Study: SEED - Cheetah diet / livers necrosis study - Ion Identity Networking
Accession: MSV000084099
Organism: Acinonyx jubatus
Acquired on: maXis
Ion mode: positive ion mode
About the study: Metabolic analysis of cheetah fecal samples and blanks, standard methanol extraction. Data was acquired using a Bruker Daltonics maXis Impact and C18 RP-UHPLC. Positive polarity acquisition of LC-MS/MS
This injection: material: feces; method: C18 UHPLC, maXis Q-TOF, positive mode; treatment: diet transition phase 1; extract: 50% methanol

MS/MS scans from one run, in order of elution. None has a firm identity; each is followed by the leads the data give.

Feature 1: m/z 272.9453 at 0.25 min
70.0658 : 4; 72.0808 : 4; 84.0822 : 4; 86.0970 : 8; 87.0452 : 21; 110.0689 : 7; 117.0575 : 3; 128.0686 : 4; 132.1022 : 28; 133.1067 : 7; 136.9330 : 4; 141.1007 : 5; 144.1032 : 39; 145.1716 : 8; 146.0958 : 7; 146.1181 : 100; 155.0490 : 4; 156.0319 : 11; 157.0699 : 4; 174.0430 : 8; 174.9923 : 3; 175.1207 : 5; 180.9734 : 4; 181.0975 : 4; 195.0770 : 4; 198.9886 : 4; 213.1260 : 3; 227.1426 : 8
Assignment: No formula scored well. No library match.

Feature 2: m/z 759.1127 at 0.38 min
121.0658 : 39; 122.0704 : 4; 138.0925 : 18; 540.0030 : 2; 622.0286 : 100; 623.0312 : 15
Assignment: By mass alone: 138.0925 C8H12NO+, 121.0658 C8H9O+. No formula scored well. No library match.

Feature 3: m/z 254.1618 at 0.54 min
98.0616 : 6; 122.0948 : 6; 125.0726 : 20; 136.0751 : 5; 137.0468 : 5 [C5H5N4O+ (C6H15NO lost)]; 150.0896 : 4; 167.1185 : 26 [C9H15N2O+ (C2H5N3O lost)]; 194.1300 : 8 [C10H16N3O+ (CH4N2O lost)]; 195.1140 : 100 [C10H15N2O2+ (CH5N3 lost)]; 196.1117 : 6; 254.1614 : 14 [precursor]
Assignment: Tentatively Verpacamide A, NC(N)=NCCCC1NC(=O)C2CCCN2C1=O or a related isomer (C11H19N5O2, [M+H]+). Class: Carboxylic acids and derivatives.
Candidates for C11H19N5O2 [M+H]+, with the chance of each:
0.68 Verpacamide A, NC(N)=NCCCC1NC(=O)C2CCCN2C1=O
0.32 not listed

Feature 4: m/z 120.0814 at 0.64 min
77.0396 : 62 [C6H5+ (C2H5N lost)]; 78.0437 : 5; 91.0554 : 53 [C7H7+ (CH3N lost)]; 92.0600 : 4; 93.0730 : 6; 95.0497 : 27; 102.0463 : 13 [C8H6+•]; 103.0550 : 100 [C8H7+ (NH3 lost)]; 104.0588 : 10; 105.0456 : 17; 106.0489 : 3; 117.0575 : 3; 118.0646 : 13; 120.0803 : 18 [precursor]
Assignment: Ion formula probably C8H10N+. A better scan would help confirm this.

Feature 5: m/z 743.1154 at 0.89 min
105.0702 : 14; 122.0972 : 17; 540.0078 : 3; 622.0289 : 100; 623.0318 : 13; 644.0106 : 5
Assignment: By mass alone: 122.0972 C8H12N+, 105.0702 C8H9+. No formula scored well. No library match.

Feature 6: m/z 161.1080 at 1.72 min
91.0546 : 4; 115.0543 : 14 [C9H7+ (CH6N2 lost)]; 116.0634 : 3; 117.0693 : 21 [C9H9+ (CH4N2 lost)]; 118.0697 : 3; 127.0541 : 6; 128.0516 : 3; 143.0735 : 28 [C10H9N+•]; 144.0812 : 100 [C10H10N+ (NH3 lost)]; 145.0846 : 10; 155.0609 : 7
Assignment: [M+H]+ of C10H12N2, probably Tryptamine, NCCc1c[nH]c2ccccc12.
Candidates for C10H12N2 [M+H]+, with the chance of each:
0.83 Tryptamine, NCCc1c[nH]c2ccccc12
0.17 not listed

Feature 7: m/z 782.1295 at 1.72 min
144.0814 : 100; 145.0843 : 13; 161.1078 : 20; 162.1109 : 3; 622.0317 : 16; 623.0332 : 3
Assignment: By mass alone: 161.1078 C10H13N2+, 144.0814 C10H10N+. No formula scored well. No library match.

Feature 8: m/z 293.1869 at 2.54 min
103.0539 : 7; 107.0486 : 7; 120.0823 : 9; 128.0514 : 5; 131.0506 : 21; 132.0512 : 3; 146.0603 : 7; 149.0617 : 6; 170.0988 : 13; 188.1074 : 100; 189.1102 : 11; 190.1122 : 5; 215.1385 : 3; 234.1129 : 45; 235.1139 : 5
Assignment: Mass differences fit C3H9N to 234.1129. Tentative formulas, best first: C16H25N2O3+ (37% of fragment height). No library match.

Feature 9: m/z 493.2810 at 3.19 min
98.0968 : 6 [C6H12N+]; 100.0755 : 3; 112.1126 : 4 [C7H14N+]; 119.0498 : 7 [C8H7O+]; 120.0583 : 6; 129.1405 : 5; 146.0351 : 3; 155.1189 : 26 [C8H15N2O+]; 156.1216 : 4; 169.1346 : 2; 212.1774 : 4 [C11H22N3O+]; 214.1929 : 6 [C11H24N3O+]; 229.2021 : 21 [C11H25N4O+]; 251.0723 : 25; 252.0751 : 5; 265.0871 : 83 [C17H13O3+]; 266.0894 : 17; 322.1454 : 6 [C20H20NO3+ (C8H17N3O lost)]; 348.1229 : 3; 348.1620 : 2; 393.2201 : 3; 419.1977 : 6 [C25H27N2O4+ (C3H10N2 lost)]; 420.2006 : 3; 450.2427 : 5; 464.2512 : 10; 465.2613 : 4; 476.2547 : 4 [C28H34N3O4+ (NH3 lost)]; 493.2813 : 100 [precursor]
Assignment: Tentatively O=C1C2c3cc(ccc3OC2c2ccc(O)cc2)C2CC(O)=NCCCN1CCCCNCCCN2 or a related isomer (C28H36N4O4, [M+H]+).
Candidates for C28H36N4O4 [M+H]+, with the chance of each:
0.35 O=C1C2c3cc(ccc3OC2c2ccc(O)cc2)C2CC(O)=NCCCN1CCCCNCCCN2
0.12 O=C1CC2NCCCNCCCCN(CCCN1)C(=O)C=Cc1ccc(O)c(c1)Oc1ccc2cc1
0.11 O=C1CC2NCCCNCCCCN(CCCN1)C(=O)C1c3c(cccc32)OC1c1ccc(O)cc1
0.06 O=C1CC2NCCCCNCCCN(CCCN1)C(=O)C1c3cc2ccc3OC1c1ccc(O)cc1
0.36 not listed

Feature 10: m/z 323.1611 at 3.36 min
96.0809 : 3; 106.0650 : 2; 124.0763 : 33 [C7H10NO+ (C9H13NO4 lost)]; 125.0793 : 3; 136.0764 : 38 [C8H10NO+ (C8H13NO4 lost)]; 137.0809 : 4; 164.0711 : 100 [C9H10NO2+ (C7H13NO3 lost)]; 165.0745 : 14; 182.0811 : 18 [C9H12NO3+ (C7H11NO2 lost)]
Assignment: Ion formula probably C16H23N2O5+.

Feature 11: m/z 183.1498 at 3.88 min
72.0817 : 100 [C4H10N+ (C6H9NO lost)]; 84.9599 : 9; 97.9689 : 5; 122.0291 : 7; 140.0373 : 11; 142.0550 : 11; 158.0472 : 6
Assignment: Ion formula probably C10H19N2O+.

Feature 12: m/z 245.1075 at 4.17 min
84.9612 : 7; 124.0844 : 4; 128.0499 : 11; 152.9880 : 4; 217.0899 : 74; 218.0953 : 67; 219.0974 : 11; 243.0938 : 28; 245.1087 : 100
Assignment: Ion formula probably C17H13N2+. This spectrum alone may not be enough to confirm it.

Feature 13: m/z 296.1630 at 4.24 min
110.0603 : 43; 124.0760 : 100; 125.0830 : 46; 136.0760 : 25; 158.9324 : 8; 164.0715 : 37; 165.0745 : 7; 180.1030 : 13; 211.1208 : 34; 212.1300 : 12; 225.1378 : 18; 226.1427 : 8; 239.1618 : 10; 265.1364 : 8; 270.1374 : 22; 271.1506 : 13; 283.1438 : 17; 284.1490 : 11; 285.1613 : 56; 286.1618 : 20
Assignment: By mass alone: 136.0760 C8H10NO+, 124.0760 C7H10NO+, 110.0603 C6H8NO+. No formula scored well. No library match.

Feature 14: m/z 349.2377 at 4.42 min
93.0706 : 15 [C7H9+]; 107.0861 : 17 [C8H11+]; 119.0857 : 14 [C9H11+]; 121.1040 : 16; 131.0866 : 20 [C10H11+]; 145.1027 : 21 [C11H13+]; 147.1195 : 13; 149.1339 : 14 [C11H17+]; 159.1187 : 19; 161.0967 : 50 [C11H13O+ (C10H20O3 lost)]; 163.1125 : 19 [C11H15O+ (C10H18O3 lost)]; 171.1171 : 21 [C13H15+ (C8H18O4 lost)]; 173.0937 : 20; 175.1133 : 47 [C12H15O+ (C9H18O3 lost)]; 177.1286 : 18 [C12H17O+ (C9H16O3 lost)]; 185.0970 : 13 [C13H13O+ (C8H20O3 lost)]; 187.1133 : 18 [C13H15O+ (C8H18O3 lost)]; 189.1292 : 13; 201.1273 : 14 [C14H17O+ (C7H16O3 lost)]; 253.1961 : 98 [C19H25+ (C2H8O4 lost)]; 254.1999 : 20; 271.2063 : 100 [C19H27O+ (C2H6O3 lost)]; 272.2099 : 29; 283.2082 : 21; 295.2058 : 37 [C21H27O+ (3 H2O lost)]; 313.2160 : 34 [C21H29O2+ (2 H2O lost)]; 331.2282 : 79 [C21H31O3+ (H2O lost)]; 332.2293 : 21
Assignment: [M+H]+ of C21H32O4; best candidate, uncertain: Alfadolone, CC12CC(=O)C3C(CCC4CC(O)CCC43C)C1CCC2C(=O)CO.
Candidates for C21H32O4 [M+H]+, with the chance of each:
0.52 Alfadolone, CC12CC(=O)C3C(CCC4CC(O)CCC43C)C1CCC2C(=O)CO
0.19 CC(=O)C1(O)CCC2C3CCC4CC(O)CCC4(C)C3C(=O)CC21C
0.05 CC12CCC3C(CCC4=CC(=O)CC(O)C43C)C1CCC2C(O)CO
0.03 CC(=O)C1CCC2C3CCC4CC(O)C(O)CC4(C)C3C(=O)CC12C
0.21 not listed

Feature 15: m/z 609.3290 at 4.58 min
124.0763 : 10 [C7H10NO+]; 180.1024 : 100 [C10H14NO2+]; 181.1056 : 12; 182.0800 : 4; 287.1396 : 3; 303.1702 : 49 [C17H23N2O3+]; 304.1722 : 13; 317.1510 : 3; 484.2429 : 6; 485.2466 : 3
Assignment: Likely formula C33H44N4O7 ([M+H]+, ion C33H45N4O7+). Class: Tetrapyrroles and derivatives.
Candidates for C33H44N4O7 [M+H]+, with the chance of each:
0.30 CCC1=C(C)C(Cc2[nH]c(Cc3[nH]c(CC4NC(=O)C(C)=C4CCO)c(C)c3CCC(=O)O)c(CCC(=O)O)c2C)NC1=O
0.04 CC=C1C(=O)NC(Cc2[nH]c(Cc3[nH]c(=CC4NC(=O)C(C)C4CC)c(=CO)c3CCC(=O)O)c(CCC(=O)O)c2C)C1C
0.04 CCC1C(=O)NC(Cc2[nH]c(Cc3[nH]c(C=C4NC(=O)C(C)C4CC)c(C)c3CCC(=O)O)c(CCC(=O)O)c2C)C1=CO
0.62 not listed

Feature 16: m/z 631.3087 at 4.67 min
202.0851 : 24 [C10H13NNaO2+]; 204.0624 : 18 [C6H10N3O5+]; 205.0686 : 6; 325.1531 : 20; 329.1475 : 100; 330.1489 : 16; 510.0627 : 6; 622.0353 : 5; 631.3058 : 21 [precursor]
Assignment: Ion formula probably C33H44N4NaO7+.
Candidates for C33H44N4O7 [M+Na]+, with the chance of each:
0.25 CCC1=C(C)C(Cc2[nH]c(Cc3[nH]c(CC4NC(=O)C(C)=C4CCO)c(C)c3CCC(=O)O)c(CCC(=O)O)c2C)NC1=O
0.75 not listed

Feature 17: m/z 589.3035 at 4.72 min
299.1370 : 6 [C12H19N4O5+]; 301.1579 : 4; 333.1844 : 6; 343.1669 : 2; 346.1924 : 12 [C22H24N3O+]; 347.1980 : 5; 348.2078 : 23 [C22H26N3O+]; 349.2103 : 5; 362.2228 : 2; 392.1994 : 15 [C23H26N3O3+ (C10H15NO3 lost)]; 393.2026 : 7; 405.2043 : 8 [C21H29N2O6+ (C12H12N2 lost)]; 406.2128 : 20 [C24H28N3O3+ (C9H13NO3 lost)]; 407.2151 : 4; 421.2387 : 21; 422.2417 : 7; 423.2416 : 2; 447.2159 : 11 [C26H29N3O4+•]; 448.2109 : 2; 464.2187 : 100 [C26H30N3O5+ (C7H11NO lost)]; 465.2242 : 90; 466.2301 : 32; 467.2323 : 8; 589.3017 : 32 [precursor]
Assignment: Likely formula C33H40N4O6 ([M+H]+, ion C33H41N4O6+). Class: Tetrapyrroles and derivatives.
Candidates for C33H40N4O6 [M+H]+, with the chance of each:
0.13 CC=C1C(=CC2=NC(=Cc3[nH]c(CC4NC(=O)C(CC)=C4C)c(C)c3CCC(=O)O)C(CCC(=O)O)=C2C)NC(=O)C1C (in silico)
0.87 not listed

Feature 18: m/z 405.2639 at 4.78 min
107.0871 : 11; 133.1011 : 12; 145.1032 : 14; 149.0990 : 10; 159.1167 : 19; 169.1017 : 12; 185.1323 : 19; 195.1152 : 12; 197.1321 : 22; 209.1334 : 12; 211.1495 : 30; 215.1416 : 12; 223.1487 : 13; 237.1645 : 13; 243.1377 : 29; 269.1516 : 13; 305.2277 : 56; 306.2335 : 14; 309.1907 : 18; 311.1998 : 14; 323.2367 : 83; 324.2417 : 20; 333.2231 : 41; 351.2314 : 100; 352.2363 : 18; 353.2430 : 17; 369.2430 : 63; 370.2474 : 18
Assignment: The ion is C24H37O5+.

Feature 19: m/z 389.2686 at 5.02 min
133.1034 : 18; 143.0865 : 29 [C11H11+]; 145.1021 : 29 [C11H13+]; 157.1018 : 37 [C12H13+]; 159.1170 : 17 [C12H15+]; 169.1025 : 21 [C13H13+]; 175.1129 : 20 [C12H15O+]; 183.1169 : 24 [C14H15+]; 185.1334 : 20 [C14H17+]; 197.1339 : 37 [C15H17+ (C9H20O4 lost)]; 199.1488 : 24 [C15H19+ (C9H18O4 lost)]; 209.1328 : 24 [C16H17+ (C8H20O4 lost)]; 211.1480 : 23 [C16H19+ (C8H18O4 lost)]; 215.1442 : 19 [C15H19O+ (C9H18O3 lost)]; 225.1282 : 20; 225.1640 : 22 [C17H21+ (C7H16O4 lost)]; 227.1422 : 33; 235.1478 : 17; 243.1380 : 21 [C16H19O2+ (C8H18O2 lost)]; 245.1535 : 34 [C16H21O2+ (C8H16O2 lost)]; 253.1598 : 22; 271.1681 : 19; 317.2271 : 34 [C24H29+ (H8O4 lost)]; 335.2376 : 84 [C24H31O+ (3 H2O lost)]; 336.2416 : 22; 353.2469 : 100; 354.2489 : 18; 371.2585 : 26 [C24H35O3+ (H2O lost)]
Assignment: The ion is C24H37O4+.
